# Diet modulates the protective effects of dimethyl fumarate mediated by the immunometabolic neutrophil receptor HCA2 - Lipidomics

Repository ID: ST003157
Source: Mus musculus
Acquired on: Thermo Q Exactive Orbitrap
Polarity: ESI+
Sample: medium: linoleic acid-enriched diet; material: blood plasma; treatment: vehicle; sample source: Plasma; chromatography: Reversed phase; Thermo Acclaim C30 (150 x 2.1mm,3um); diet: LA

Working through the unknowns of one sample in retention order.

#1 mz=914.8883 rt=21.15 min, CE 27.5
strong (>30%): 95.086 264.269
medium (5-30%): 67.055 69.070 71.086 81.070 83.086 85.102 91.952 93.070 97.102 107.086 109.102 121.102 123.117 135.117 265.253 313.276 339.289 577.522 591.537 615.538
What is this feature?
Small ions: 135.117 C10H15+, 123.117 C9H15+, 121.102 C9H13+, 109.102 C8H13+, 107.086 C8H11+, 97.102 C7H13+, 95.086 C7H11+, 93.070 C7H9+, 85.102 C6H13+, 83.086 C6H11+, 81.070 C6H9+, 71.086 C5H11+, 69.070 C5H9+, 67.055 C5H7+. The spectrum may be mixed.

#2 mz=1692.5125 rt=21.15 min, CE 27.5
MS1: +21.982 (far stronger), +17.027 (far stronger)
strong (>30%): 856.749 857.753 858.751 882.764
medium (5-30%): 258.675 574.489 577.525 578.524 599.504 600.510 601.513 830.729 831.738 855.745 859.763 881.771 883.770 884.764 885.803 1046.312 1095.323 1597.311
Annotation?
Ion formula probably C106H204NaO12+. This ion alone may not settle the call. Some main peaks are unassigned, so the spectrum may be mixed.

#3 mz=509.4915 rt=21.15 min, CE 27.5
strong (>30%): 57.034 [C3H5O+] 57.070 [C4H9+] 71.086 [C5H11+] 85.101 [C6H13+]
medium (5-30%): 91.950 95.086 [C7H11+] 99.117 [C7H15+] 509.493 [C33H65O3+ (precursor)]
weak (<5%): 69.070 81.070 83.086 91.955 97.102 109.102 111.915 113.133 126.904 127.149 141.164 183.175 233.052 492.863
Annotation?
Ion formula probably C33H65O3+.

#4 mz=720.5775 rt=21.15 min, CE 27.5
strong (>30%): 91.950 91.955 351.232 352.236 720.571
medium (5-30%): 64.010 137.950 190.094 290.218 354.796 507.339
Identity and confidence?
Ion formula probably C49H76NaO2+. What was isolated is the M+1 isotope of that ion.

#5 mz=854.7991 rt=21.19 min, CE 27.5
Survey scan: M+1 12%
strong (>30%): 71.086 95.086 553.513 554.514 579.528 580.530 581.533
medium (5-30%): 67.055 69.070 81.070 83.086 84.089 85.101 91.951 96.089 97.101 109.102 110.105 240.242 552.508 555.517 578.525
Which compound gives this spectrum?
Small ions: 109.102 C8H13+, 97.101 C7H13+, 95.086 C7H11+, 85.101 C6H13+, 83.086 C6H11+, 81.070 C6H9+, 71.086 C5H11+, 69.070 C5H9+, 67.055 C5H7+.

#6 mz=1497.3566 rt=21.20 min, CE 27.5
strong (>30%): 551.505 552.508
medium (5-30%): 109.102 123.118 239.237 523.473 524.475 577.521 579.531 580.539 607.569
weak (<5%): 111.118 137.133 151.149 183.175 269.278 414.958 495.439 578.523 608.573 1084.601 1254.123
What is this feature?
Small ions: 123.118 C9H15+, 109.102 C8H13+.

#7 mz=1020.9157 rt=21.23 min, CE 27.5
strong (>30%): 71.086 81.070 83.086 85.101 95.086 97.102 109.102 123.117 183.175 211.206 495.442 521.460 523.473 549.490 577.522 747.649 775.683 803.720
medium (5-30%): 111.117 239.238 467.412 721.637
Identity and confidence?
Small ions: 123.117 C9H15+, 111.117 C8H15+, 109.102 C8H13+, 97.102 C7H13+, 95.086 C7H11+, 85.101 C6H13+, 83.086 C6H11+, 81.070 C6H9+, 71.086 C5H11+.

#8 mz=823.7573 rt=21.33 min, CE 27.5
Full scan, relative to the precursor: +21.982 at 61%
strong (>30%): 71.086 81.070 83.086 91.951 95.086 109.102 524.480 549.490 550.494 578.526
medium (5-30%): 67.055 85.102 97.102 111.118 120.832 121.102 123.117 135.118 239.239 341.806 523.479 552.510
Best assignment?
Ion formula probably C51H100NO6+.

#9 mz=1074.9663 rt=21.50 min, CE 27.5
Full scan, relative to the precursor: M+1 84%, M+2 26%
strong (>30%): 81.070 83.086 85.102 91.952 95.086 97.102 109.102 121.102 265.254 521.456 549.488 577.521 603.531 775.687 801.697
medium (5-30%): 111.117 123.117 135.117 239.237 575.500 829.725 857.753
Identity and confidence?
Small ions: 135.117 C10H15+, 123.117 C9H15+, 121.102 C9H13+, 111.117 C8H15+, 109.102 C8H13+, 97.102 C7H13+, 95.086 C7H11+, 85.102 C6H13+, 83.086 C6H11+, 81.070 C6H9+.

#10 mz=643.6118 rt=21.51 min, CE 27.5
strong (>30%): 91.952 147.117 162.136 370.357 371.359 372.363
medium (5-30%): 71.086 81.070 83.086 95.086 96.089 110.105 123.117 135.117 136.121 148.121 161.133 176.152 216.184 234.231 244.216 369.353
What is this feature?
Small ions: 161.133 C12H17+, 135.117 C10H15+, 123.117 C9H15+, 95.086 C7H11+, 83.086 C6H11+, 81.070 C6H9+, 71.086 C5H11+. Formula candidates: C42H79N2O2+, score 0.09.

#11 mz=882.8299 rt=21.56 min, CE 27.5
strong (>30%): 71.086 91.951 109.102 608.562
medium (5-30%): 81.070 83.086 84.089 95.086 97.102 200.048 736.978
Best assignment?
Small ions: 109.102 C8H13+, 97.102 C7H13+, 95.086 C7H11+, 83.086 C6H11+, 81.070 C6H9+, 71.086 C5H11+.

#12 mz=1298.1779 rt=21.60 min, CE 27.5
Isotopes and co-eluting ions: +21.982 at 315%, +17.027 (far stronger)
strong (>30%): 135.117 [C10H15+] 161.133 [C12H17+] 369.353 [C27H45+] 370.356
medium (5-30%): 91.948 91.954 95.086 [C7H11+] 97.101 [C7H13+] 109.102 [C8H13+] 111.117 [C8H15+] 121.102 [C9H13+] 123.117 [C9H15+] 133.101 [C10H13+] 147.117 [C11H15+] 149.133 [C11H17+] 175.149 [C13H19+] 189.164 [C14H21+] 203.180 [C15H23+] 215.181 [C16H23+] 243.212 [C18H27+] 259.243 [C19H31+] 287.274 [C21H35+]
Best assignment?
Likely the lipid CE 18:2 (C45H76O2, [2M+H]+). This ion alone may not settle the call.

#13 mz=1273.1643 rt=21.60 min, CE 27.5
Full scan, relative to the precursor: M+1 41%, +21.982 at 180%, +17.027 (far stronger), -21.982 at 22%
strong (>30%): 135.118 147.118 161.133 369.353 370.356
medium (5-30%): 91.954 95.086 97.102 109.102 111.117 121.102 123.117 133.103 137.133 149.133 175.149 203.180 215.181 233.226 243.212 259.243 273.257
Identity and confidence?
Small ions: 161.133 C12H17+, 149.133 C11H17+, 147.118 C11H15+, 137.133 C10H17+, 135.118 C10H15+, 133.103 C10H13+, 123.117 C9H15+, 121.102 C9H13+, 111.117 C8H15+, 109.102 C8H13+, 97.102 C7H13+, 95.086 C7H11+.

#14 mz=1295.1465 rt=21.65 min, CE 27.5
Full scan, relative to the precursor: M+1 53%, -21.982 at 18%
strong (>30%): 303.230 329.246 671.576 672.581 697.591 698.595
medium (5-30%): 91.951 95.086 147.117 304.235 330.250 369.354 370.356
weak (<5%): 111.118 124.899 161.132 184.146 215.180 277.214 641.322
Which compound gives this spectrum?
Small ions: 147.117 C11H15+, 95.086 C7H11+.

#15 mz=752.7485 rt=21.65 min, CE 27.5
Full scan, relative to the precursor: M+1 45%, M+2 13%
strong (>30%): 57.070 [C4H9+] 69.070 [C5H9+] 71.086 [C5H11+] 83.086 [C6H11+] 85.101 [C6H13+] 97.102 [C7H13+] 111.117 [C8H15+] 479.484 [C32H63O2+] 507.513 [C34H67O2+] 535.548 [C36H71O2+]
medium (5-30%): 55.055 [C4H7+] 67.054 [C5H7+] 81.070 [C6H9+] 91.950 95.086 [C7H11+] 109.102 [C8H13+] 123.117 [C9H15+] 125.133 [C9H17+] 183.175 [C12H23O+] 201.185 [C12H25O2+] 229.217 [C14H29O2+] 257.248 [C16H33O2+]
What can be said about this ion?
Ion formula probably C48H98NO4+.
